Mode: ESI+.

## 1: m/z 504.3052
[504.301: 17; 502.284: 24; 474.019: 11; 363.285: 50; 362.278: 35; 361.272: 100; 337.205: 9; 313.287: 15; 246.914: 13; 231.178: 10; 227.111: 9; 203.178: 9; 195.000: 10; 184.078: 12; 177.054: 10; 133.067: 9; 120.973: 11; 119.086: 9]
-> Mass differences fit C2H8NO4P to 363.285. By mass alone: 119.086 C9H11+. Eluted at 332 s.

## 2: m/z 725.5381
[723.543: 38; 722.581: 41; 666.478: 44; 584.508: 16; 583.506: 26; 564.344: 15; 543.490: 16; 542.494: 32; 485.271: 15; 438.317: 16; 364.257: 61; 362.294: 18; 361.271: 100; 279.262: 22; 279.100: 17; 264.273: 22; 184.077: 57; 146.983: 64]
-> Unassigned. Eluted at 359 s.

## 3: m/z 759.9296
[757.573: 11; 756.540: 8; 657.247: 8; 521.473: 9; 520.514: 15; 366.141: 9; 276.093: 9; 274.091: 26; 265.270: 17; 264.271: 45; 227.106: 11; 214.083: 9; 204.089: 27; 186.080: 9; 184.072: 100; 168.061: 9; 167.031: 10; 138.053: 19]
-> No confident match or formula. Eluted at 368 s.

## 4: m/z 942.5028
[777.485: 13; 725.549: 29; 691.241: 13 [C30H43O18+]; 658.239: 23; 657.236: 47 [C30H41O16+]; 605.611: 14; 520.504: 13; 460.227: 13 [C32H30NO2+]; 366.139: 100 [C14H24NO10+]; 292.103: 35 [C11H18NO8+]; 282.275: 26; 274.095: 45; 265.272: 20; 264.267: 57; 204.083: 43; 197.041: 15; 168.065: 22 [C8H10NO3+]; 138.054: 22 [C7H8NO2+]]
-> Tentative composition C47H76NO18+. Eluted at 405 s.

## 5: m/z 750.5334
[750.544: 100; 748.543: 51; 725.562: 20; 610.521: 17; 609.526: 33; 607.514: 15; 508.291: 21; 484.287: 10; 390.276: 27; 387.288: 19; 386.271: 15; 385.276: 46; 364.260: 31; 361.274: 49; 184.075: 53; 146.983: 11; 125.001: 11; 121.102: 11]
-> By mass alone: 121.102 C9H13+. Eluted at 408 s.

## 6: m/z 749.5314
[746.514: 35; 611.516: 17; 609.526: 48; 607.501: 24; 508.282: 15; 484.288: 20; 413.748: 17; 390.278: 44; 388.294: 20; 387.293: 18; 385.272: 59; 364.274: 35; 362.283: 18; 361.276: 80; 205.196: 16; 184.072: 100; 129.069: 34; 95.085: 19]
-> By mass alone: 95.085 C7H11+. Eluted at 412 s.

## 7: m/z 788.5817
[788.589: 32 [precursor]; 786.554: 10; 778.377: 10; 767.476: 8; 727.565: 13 [C42H80O7P+]; 725.553: 25; 667.471: 9; 586.320: 11; 425.217: 10; 420.051: 8; 265.272: 8; 264.265: 13; 215.078: 9; 214.084: 78 [C6H17NO5P+]; 184.074: 100 [C5H15NO4P+]; 164.010: 10 [C4H7NO4P+]; 162.944: 9; 104.107: 8 [C5H14NO+]]
-> Tentative composition C43H83NO9P+. Eluted at 413 s.

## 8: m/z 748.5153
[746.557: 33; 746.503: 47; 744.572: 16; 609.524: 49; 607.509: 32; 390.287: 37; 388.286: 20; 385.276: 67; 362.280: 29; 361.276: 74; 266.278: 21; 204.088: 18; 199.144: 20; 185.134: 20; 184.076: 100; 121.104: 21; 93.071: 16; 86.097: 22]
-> By mass alone: 93.071 C7H9+, 86.097 C5H12N+. Eluted at 416 s.

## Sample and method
Instrument: impact
Study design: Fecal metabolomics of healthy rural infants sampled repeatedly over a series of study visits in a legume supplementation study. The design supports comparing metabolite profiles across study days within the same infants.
Run type: blank
Method: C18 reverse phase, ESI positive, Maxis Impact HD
Data set: Malawi Legume Study
MassIVE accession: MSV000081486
